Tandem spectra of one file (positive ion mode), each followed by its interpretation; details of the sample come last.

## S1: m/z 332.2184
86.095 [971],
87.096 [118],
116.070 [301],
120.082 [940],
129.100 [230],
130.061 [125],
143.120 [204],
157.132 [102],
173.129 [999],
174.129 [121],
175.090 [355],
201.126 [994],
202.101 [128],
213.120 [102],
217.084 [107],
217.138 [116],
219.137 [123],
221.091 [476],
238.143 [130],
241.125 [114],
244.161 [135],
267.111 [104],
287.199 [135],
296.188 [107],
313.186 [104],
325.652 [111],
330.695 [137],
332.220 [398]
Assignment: Ion C15H30N3O5+, likely [M+H]+ of C15H29N3O5; structure open. A better scan would help confirm this. Confidence 0.90. Retention 162 s.
Peak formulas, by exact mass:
332.220 C15H30N3O5+ precursor
287.199 C14H27N2O4+ loss of CH3NO
238.143 C13H20NO3+ loss of C2H10N2O2
217.084 C8H13N2O5+
174.129 C12H16N+
173.129 C8H17N2O2+
157.132 C8H17N2O+
143.120 C7H15N2O+
130.061 C4H8N3O2+
120.082 C8H10N+
116.070 C5H10NO2+
86.095 C5H12N+

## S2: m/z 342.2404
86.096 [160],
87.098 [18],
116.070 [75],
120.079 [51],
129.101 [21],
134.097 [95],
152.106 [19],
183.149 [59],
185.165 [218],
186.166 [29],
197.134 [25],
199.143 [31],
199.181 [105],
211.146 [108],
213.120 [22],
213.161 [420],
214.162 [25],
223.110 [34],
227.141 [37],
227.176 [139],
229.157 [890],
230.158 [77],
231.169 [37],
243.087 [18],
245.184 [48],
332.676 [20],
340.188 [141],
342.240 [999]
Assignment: Tentatively diprotin A, CCC(C)C(N)C(=O)N1CCCC1C(=O)NC(C(=O)O)C(C)CC or a related isomer (C17H31N3O4, [M+H]+). Confidence 0.60. Retention 162 s.
Chance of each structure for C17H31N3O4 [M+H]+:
diprotin A, CCC(C)C(N)C(=O)N1CCCC1C(=O)NC(C(=O)O)C(C)CC (0.15)
something else (0.85)
Peak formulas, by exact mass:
342.240 C17H32N3O4+ precursor
245.184 C12H25N2O3+ loss of C5H7NO
231.169 C11H23N2O3+
227.176 C12H23N2O2+
227.141 C11H19N2O3+
213.161 C11H21N2O2+
211.146 C11H19N2O2+
199.181 C11H23N2O+
185.165 C10H21N2O+
183.149 C10H19N2O+
134.097 C9H12N+
120.079 C8H10N+
116.070 C5H10NO2+
86.096 C5H12N+

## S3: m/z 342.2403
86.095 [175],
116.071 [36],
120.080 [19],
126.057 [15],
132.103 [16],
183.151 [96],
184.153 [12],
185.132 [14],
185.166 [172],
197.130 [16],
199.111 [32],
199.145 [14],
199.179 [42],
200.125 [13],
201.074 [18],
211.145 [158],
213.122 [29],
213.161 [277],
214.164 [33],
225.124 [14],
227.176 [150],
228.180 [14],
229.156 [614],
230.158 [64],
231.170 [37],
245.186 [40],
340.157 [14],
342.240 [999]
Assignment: Tentatively diprotin A, CCC(C)C(N)C(=O)N1CCCC1C(=O)NC(C(=O)O)C(C)CC or a related isomer (C17H31N3O4, [M+H]+). Class: Carboxylic acids and derivatives. Confidence 0.61. Retention 160 s.
Chance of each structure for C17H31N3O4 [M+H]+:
diprotin A, CCC(C)C(N)C(=O)N1CCCC1C(=O)NC(C(=O)O)C(C)CC (0.16)
something else (0.84)
Peak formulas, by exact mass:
342.240 C17H32N3O4+ precursor
245.186 C12H25N2O3+ loss of C5H7NO
231.170 C11H23N2O3+
229.156 C11H21N2O3+
227.176 C12H23N2O2+
213.161 C11H21N2O2+
213.122 C10H17N2O3+
211.145 C11H19N2O2+
199.179 C11H23N2O+
199.111 C14H15O+
185.166 C10H21N2O+
183.151 C10H19N2O+
116.071 C5H10NO2+
86.095 C5H12N+

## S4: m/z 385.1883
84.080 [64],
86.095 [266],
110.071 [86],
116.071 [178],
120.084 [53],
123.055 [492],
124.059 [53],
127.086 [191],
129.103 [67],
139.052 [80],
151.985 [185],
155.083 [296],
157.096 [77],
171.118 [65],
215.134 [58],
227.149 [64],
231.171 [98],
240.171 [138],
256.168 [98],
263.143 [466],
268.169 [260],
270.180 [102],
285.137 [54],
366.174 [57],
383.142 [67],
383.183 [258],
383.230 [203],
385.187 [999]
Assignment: Low-mass fragments fit 116.071 C5H10NO2+, 86.095 C5H12N+, 84.080 C5H10N+. Commonly read as 86.095 (leucine or isoleucine immonium), though other structures fit. Retention 160 s.

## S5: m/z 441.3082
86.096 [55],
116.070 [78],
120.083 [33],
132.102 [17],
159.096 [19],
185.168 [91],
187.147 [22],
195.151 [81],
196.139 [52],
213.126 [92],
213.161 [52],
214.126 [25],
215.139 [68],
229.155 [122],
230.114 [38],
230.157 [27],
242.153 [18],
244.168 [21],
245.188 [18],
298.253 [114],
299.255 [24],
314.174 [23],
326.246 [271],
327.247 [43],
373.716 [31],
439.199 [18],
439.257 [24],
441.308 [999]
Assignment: Tentative composition C22H41N4O5+. Confidence 0.65. Retention 165 s.
Peak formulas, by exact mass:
441.308 C22H41N4O5+ precursor
326.246 C17H32N3O3+
314.174 C14H24N3O5+
298.253 C21H32N+
242.153 C16H20NO+
230.114 C9H16N3O4+
229.155 C11H21N2O3+
215.139 C10H19N2O3+
213.161 C11H21N2O2+
195.151 C11H19N2O+
187.147 C14H19+
132.102 C6H14NO2+
116.070 C5H10NO2+
86.096 C5H12N+

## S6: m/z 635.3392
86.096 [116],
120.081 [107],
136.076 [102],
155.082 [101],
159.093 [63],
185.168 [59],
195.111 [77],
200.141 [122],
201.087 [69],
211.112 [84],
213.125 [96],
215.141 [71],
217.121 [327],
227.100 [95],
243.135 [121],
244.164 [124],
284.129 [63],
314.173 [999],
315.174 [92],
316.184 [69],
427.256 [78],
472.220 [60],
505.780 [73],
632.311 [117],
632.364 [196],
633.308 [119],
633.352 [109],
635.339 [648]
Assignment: Tentative composition C30H47N6O9+. A better scan would help confirm this. Confidence 0.73. Retention 164 s.
Peak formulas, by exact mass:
635.339 C30H47N6O9+ precursor
284.129 C17H18NO3+
227.100 C5H15N4O6+
211.112 C15H15O+
159.093 C10H11N2+
155.082 C7H11N2O2+
136.076 C8H10NO+
120.081 C8H10N+
86.096 C5H12N+

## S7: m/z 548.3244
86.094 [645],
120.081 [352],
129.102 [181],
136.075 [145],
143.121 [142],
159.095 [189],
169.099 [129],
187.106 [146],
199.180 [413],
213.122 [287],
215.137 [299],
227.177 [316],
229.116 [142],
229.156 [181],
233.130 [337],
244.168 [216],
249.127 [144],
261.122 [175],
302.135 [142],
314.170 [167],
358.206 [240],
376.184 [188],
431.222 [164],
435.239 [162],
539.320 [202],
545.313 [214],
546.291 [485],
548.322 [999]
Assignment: Low-mass fragments fit 120.081 C8H10N+. Commonly read as 120.081 (phenylalanine immonium), though other structures fit. Retention 163 s.

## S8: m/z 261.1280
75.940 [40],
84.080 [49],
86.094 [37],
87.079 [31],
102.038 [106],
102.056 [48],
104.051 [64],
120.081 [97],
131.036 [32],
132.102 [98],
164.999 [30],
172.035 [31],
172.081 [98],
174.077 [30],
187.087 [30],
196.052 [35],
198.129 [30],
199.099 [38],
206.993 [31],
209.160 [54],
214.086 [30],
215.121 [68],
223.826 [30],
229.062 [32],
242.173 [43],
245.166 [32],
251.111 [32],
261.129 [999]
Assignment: Tentative composition C11H21N2O3S+. A better scan would help confirm this. Confidence 0.85. Retention 155 s.
Peak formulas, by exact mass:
261.129 C11H21N2O3S+ precursor
215.121 C10H19N2OS+ loss of CH2O2
172.081 C8H14NOS+ loss of C3H7NO2
132.102 C6H14NO2+
120.081 C8H10N+
104.051 C7H6N+
102.056 C4H8NO2+
102.038 C4H8NS+
87.079 C5H11O+
84.080 C5H10N+

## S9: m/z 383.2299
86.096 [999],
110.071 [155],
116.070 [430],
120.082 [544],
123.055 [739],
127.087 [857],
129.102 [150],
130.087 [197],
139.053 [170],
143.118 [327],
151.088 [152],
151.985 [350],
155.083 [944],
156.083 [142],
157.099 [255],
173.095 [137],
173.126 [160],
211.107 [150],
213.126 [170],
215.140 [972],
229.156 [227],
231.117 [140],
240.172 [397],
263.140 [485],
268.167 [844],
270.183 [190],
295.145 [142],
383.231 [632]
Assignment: Ion C18H31N4O5+, likely [M+H]+ of C18H30N4O5; structure open. Confidence 0.79. Retention 157 s.
Peak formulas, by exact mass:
383.231 C18H31N4O5+ precursor
270.183 C13H24N3O3+
268.167 C13H22N3O3+
263.140 C14H19N2O3+
229.156 C11H21N2O3+
215.140 C10H19N2O3+
211.107 C10H15N2O3+
173.095 C12H13O+
157.099 C7H13N2O2+
155.083 C7H11N2O2+
151.088 C8H11N2O+
143.118 C7H15N2O+
139.053 C11H7+
130.087 C6H12NO2+
129.102 C6H13N2O+
127.087 C6H11N2O+
123.055 C6H7N2O+
120.082 C8H10N+
116.070 C5H10NO2+
110.071 C5H8N3+
86.096 C5H12N+

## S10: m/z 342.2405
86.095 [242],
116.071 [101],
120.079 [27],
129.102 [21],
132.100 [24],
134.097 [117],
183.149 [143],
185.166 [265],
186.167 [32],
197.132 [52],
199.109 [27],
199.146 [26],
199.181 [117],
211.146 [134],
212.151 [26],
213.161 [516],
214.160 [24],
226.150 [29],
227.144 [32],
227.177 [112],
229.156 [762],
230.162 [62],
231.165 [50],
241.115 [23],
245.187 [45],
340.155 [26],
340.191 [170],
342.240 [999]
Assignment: Tentatively diprotin A, CCC(C)C(N)C(=O)N1CCCC1C(=O)NC(C(=O)O)C(C)CC or a related isomer (C17H31N3O4, [M+H]+). Confidence 0.60. Retention 164 s.
Chance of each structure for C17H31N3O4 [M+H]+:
diprotin A, CCC(C)C(N)C(=O)N1CCCC1C(=O)NC(C(=O)O)C(C)CC (0.15)
something else (0.85)
Peak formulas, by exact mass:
342.240 C17H32N3O4+ precursor
245.187 C12H25N2O3+ loss of C5H7NO
229.156 C11H21N2O3+
227.177 C12H23N2O2+
227.144 C16H19O+
213.161 C11H21N2O2+
211.146 C11H19N2O2+
199.181 C11H23N2O+
197.132 C15H17+
185.166 C10H21N2O+
183.149 C10H19N2O+
134.097 C9H12N+
116.071 C5H10NO2+
86.095 C5H12N+

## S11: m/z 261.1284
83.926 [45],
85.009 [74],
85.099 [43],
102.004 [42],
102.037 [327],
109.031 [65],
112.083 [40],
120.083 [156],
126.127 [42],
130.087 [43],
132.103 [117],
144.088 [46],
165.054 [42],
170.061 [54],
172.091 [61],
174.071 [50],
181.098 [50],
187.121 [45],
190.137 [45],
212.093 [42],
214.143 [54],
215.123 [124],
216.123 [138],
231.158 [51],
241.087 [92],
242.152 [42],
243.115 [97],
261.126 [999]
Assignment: Tentative composition C11H21N2O3S+. A better scan would help confirm this. Confidence 0.79. Retention 153 s.
Peak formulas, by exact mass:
261.126 C11H21N2O3S+ precursor
243.115 C11H19N2O2S+ loss of H2O
215.123 C10H19N2OS+ loss of CH2O2
214.143 C11H20NO3+ loss of HNS
181.098 C9H13N2O2+ loss of C2H8OS
132.103 C6H14NO2+
130.087 C6H12NO2+
126.127 C8H16N+
120.083 C5H14NS+
109.031 C3H9O2S+
102.037 C4H8NS+

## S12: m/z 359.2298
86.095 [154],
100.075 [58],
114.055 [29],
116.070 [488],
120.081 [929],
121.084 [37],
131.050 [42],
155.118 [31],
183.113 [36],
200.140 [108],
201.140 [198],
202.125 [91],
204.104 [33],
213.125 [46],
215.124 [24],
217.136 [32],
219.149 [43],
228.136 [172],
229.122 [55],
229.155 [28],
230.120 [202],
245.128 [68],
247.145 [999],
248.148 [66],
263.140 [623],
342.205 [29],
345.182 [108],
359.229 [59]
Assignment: Tentative composition C16H31N4O5+. Confidence 0.59. Retention 153 s.
Peak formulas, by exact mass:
359.229 C16H31N4O5+ precursor
263.140 C14H19N2O3+ loss of C2H12N2O2
247.145 C14H19N2O2+
245.128 C14H17N2O2+
230.120 C14H16NO2+
228.136 C10H18N3O3+
219.149 C13H19N2O+
213.125 C10H17N2O3+
201.140 C13H17N2+
200.140 C9H18N3O2+
131.050 C9H7O+
120.081 C8H10N+
116.070 C5H10NO2+
100.075 C5H10NO+
86.095 C5H12N+

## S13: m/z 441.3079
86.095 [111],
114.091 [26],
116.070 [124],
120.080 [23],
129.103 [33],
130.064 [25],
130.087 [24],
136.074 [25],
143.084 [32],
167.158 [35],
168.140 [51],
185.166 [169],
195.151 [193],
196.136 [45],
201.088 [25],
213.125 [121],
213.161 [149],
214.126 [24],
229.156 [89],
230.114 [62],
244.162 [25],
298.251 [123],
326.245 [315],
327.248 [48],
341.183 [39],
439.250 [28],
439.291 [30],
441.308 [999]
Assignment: Ion C22H41N4O5+, likely [M+H]+ of C22H40N4O5; structure open. A better scan would help confirm this. Confidence 0.88. Retention 164 s.
Peak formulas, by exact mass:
441.308 C22H41N4O5+ precursor
341.183 C15H25N4O5+
326.245 C17H32N3O3+
230.114 C9H16N3O4+
229.156 C11H21N2O3+
213.161 C11H21N2O2+
213.125 C10H17N2O3+
201.088 C8H13N2O4+
195.151 C11H19N2O+
185.166 C10H21N2O+
168.140 C10H18NO+
130.087 C6H12NO2+
130.064 C9H8N+
129.103 C6H13N2O+
120.080 C8H10N+
116.070 C5H10NO2+
114.091 C6H12NO+

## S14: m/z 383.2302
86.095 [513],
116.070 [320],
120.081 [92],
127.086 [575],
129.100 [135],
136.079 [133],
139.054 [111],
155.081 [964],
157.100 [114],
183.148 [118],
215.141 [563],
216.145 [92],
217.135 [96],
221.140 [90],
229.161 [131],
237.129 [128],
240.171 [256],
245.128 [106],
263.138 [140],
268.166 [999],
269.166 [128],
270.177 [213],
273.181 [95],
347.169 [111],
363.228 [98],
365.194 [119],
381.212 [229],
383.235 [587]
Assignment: Low-mass fragments fit 116.070 C5H10NO2+, 86.095 C5H12N+. Commonly read as 86.095 (leucine or isoleucine immonium), though other structures fit. Candidate ion formulas, none certain: C18H31N4O5+, score 0.27. Retention 156 s.

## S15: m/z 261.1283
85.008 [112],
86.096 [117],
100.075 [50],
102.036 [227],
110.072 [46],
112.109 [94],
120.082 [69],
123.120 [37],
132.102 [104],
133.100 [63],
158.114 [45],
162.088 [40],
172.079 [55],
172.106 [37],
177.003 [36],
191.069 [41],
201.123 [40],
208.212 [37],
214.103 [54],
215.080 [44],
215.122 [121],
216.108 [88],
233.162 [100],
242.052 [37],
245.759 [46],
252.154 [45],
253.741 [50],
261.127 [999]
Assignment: Tentative composition C11H21N2O3S+. A better scan would help confirm this. Confidence 0.84. Retention 154 s.
Peak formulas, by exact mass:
261.127 C11H21N2O3S+ precursor
215.122 C10H19N2OS+ loss of CH2O2
201.123 C9H17N2O3+ loss of C2H4S
172.079 C8H14NOS+ loss of C3H7NO2
133.100 C10H13+
132.102 C6H14NO2+
120.082 C8H10N+
102.036 C4H8NS+
100.075 C5H10NO+
86.096 C5H12N+

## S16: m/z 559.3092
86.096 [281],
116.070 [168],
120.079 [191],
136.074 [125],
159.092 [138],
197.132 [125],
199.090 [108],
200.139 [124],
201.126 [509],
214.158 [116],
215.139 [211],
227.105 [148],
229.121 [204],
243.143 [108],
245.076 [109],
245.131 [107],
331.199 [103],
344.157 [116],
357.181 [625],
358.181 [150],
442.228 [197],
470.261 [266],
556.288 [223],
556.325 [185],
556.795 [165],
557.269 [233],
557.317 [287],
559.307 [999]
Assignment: Ion C24H43N6O9+, likely [M+H]+ of C24H42N6O9; structure open. A better scan would help confirm this. Confidence 0.73. Retention 156 s.
Peak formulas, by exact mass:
559.307 C24H43N6O9+ precursor
470.261 C21H36N5O7+ loss of C3H7NO2
442.228 C19H32N5O7+
358.181 C12H28N3O9+
357.181 C15H25N4O6+
344.157 C13H22N5O6+
215.139 C10H19N2O3+
214.158 C15H20N+
201.126 C14H17O+
200.139 C9H18N3O2+
197.132 C15H17+
159.092 C10H11N2+
120.079 C8H10N+
116.070 C5H10NO2+
86.096 C5H12N+

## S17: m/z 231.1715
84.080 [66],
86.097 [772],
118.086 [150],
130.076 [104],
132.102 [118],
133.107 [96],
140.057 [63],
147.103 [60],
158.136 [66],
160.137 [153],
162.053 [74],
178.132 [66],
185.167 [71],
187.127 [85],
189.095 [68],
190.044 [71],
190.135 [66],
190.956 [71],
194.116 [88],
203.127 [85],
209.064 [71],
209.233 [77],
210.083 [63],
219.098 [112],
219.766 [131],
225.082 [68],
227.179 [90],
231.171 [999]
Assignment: Ion C11H23N2O3+, likely [M+H]+ of C11H22N2O3; structure open. Confidence 0.81. Retention 156 s.
Peak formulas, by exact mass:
231.171 C11H23N2O3+ precursor
147.103 C7H15O3+ loss of C4H8N2
132.102 C6H14NO2+ loss of C5H9NO
118.086 C5H12NO2+
86.097 C5H12N+
84.080 C5H10N+

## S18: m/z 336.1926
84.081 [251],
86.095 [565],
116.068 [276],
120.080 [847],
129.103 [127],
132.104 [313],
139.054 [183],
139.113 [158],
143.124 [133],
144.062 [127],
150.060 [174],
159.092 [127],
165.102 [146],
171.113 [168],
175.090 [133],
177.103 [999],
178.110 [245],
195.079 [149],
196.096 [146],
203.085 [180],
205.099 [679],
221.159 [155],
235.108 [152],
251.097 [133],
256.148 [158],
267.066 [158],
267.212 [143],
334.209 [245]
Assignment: Tentative composition C17H26N3O4+. Confidence 0.57. Retention 165 s.
Chance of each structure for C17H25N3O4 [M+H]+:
Leu-Gly-Phe, CC(C)CC(N)C(=O)NCC(=O)NC(Cc1ccccc1)C(=O)O (0.19)
Phe-Gly-Leu, CC(C)CC(NC(=O)CNC(=O)C(N)Cc1ccccc1)C(=O)O (0.10)
Gly-Phe-Leu, CC(C)CC(NC(=O)C(Cc1ccccc1)NC(=O)CN)C(=O)O (0.09)
Gly-Phe-Ile, CCC(C)C(NC(=O)C(Cc1ccccc1)NC(=O)CN)C(=O)O (0.04)
Phe-Gly-Ile, CCC(C)C(NC(=O)CNC(=O)C(N)Cc1ccccc1)C(=O)O (0.03)
something else (0.55)
Peak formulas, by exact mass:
235.108 C12H15N2O3+
203.085 C16H11+
196.096 C10H14NO3+
195.079 C14H11O+
177.103 C10H13N2O+
171.113 C8H15N2O2+
165.102 C9H13N2O+
159.092 C10H11N2+
139.113 C9H15O+
139.054 C11H7+
132.104 C6H14NO2+
129.103 C6H13N2O+
120.080 C8H10N+
84.081 C5H10N+

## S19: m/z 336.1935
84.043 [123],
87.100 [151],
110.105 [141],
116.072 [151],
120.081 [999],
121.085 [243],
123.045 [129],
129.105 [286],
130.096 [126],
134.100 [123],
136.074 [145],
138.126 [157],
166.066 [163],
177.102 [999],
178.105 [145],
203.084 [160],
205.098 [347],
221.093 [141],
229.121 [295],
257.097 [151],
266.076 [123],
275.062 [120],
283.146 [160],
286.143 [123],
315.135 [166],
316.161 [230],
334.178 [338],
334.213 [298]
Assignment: Ion C17H26N3O4+, likely [M+H]+ of C17H25N3O4; structure open. A better scan would help confirm this. Confidence 0.79. Retention 164 s.
Chance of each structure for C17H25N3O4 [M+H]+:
Phe-Gly-Leu, CC(C)CC(NC(=O)CNC(=O)C(N)Cc1ccccc1)C(=O)O (0.11)
Gly-Phe-Leu, CC(C)CC(NC(=O)C(Cc1ccccc1)NC(=O)CN)C(=O)O (0.04)
Phe-Gly-Ile, CCC(C)C(NC(=O)CNC(=O)C(N)Cc1ccccc1)C(=O)O (0.03)
Leu-Gly-Phe, CC(C)CC(N)C(=O)NCC(=O)NC(Cc1ccccc1)C(=O)O (0.03)
something else (0.79)
Peak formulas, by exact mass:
283.146 C17H19N2O2+ loss of 2 H2O + NH3
221.093 C11H13N2O3+
205.098 C11H13N2O2+
177.102 C10H13N2O+
166.066 C12H8N+
138.126 C9H16N+
136.074 C8H10NO+
130.096 C5H12N3O+
123.045 C7H7O2+
120.081 C8H10N+
116.072 C5H10NO2+
84.043 C4H6NO+

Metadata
Source: Mus musculus
Instrument: maXis
Method: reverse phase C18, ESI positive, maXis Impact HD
Extract: ethanol-water (9:1)
Time: 11 months
Treatment: high-fat diet
Material: feces
Health: NASH, HCC, CD8KO
Antibiotics: none
Strain: C57Bl/6
Genotype: Cd8a knockout
Data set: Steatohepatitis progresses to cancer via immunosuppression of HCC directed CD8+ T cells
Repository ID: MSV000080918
